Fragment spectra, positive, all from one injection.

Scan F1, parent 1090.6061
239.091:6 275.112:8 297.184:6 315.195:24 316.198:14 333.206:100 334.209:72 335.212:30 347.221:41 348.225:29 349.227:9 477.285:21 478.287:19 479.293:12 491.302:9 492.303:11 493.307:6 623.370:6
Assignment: Ion C54H90NO21+, likely [M+NH4]+ of C54H86O21; structure open. What was isolated is the M+2 isotope of that ion. Estimated probability 0.84. It comes off at 7.2 min.

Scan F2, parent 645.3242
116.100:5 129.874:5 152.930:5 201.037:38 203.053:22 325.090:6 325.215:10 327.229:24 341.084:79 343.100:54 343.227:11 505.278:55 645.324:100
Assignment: Best ion formula, uncertain: C33H50NaO11+. Estimated probability 0.86. It comes off at 7.4 min.
Assigned peaks: m/z 201.037 C6H10NaO6+; m/z 203.053 C6H12NaO6+; m/z 325.090 C13H18NaO8+; m/z 325.215 C20H30NaO2+; m/z 327.229 C20H32NaO2+; m/z 341.084 C13H18NaO9+; m/z 343.100 C13H20NaO9+; m/z 343.227 C22H31O3+; m/z 645.324 C33H50NaO11+ precursor

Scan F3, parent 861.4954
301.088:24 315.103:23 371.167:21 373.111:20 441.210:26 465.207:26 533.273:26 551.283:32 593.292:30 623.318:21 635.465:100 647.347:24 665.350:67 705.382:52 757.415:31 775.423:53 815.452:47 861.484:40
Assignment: Best ion formula, uncertain: C42H78KO15+. This ion alone may not settle the call. Estimated probability 0.59. It comes off at 8.3 min.
Assigned peaks: m/z 315.103 C21H15O3+; m/z 441.210 C22H33O9+; m/z 533.273 C24H46KO10+; m/z 551.283 C24H48KO11+; m/z 593.292 C26H50KO12+; m/z 635.465 C36H68KO6+; m/z 665.350 C30H58KO13+; m/z 705.382 C33H62KO13+; m/z 757.415 C37H66KO13+; m/z 775.423 C37H68KO14+ (loss of C5H10O); m/z 815.452 C40H72KO14+ (loss of C2H6O)

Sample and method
Organism or sample type: Pachypodium succulentum
Mass spectrometer: Orbitrap Fusion
Setting: botanical garden, adult live plants
Material: leaf
Data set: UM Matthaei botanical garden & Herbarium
